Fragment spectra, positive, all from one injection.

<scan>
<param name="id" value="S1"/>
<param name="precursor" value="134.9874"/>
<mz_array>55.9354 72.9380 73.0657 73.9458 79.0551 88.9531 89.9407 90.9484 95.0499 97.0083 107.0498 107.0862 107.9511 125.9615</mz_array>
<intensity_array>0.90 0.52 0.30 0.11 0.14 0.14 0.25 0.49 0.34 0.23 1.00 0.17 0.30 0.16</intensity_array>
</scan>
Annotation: Likely inorganic or metal-containing ion. Retention 4.4 min.

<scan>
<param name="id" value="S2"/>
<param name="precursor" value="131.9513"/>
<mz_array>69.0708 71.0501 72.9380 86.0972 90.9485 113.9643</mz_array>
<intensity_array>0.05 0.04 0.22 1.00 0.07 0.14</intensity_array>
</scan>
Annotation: Probably not a sample metabolite as such: iron adduct ion, FeC3H3NNa+. This scan alone may not settle the call. Retention 4.4 min.

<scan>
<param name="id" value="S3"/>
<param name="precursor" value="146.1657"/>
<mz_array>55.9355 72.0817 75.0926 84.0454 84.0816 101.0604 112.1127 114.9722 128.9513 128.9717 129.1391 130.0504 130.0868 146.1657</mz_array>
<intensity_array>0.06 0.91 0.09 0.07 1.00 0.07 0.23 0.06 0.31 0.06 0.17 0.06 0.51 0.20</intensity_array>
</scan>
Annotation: The ion is C7H20N3+. Much of the strong signal is not assigned to this ion. Retention 4.5 min.

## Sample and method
Organism or sample type: Mus musculus
MS platform: Q-Exactive
Study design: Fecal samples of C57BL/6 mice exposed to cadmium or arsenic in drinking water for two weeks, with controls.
Sample: strain: C57BL/6; method: nanoLC Q-Exactive positive DDA; medium: drinking water; material: feces; time: 2 weeks exposure
Study: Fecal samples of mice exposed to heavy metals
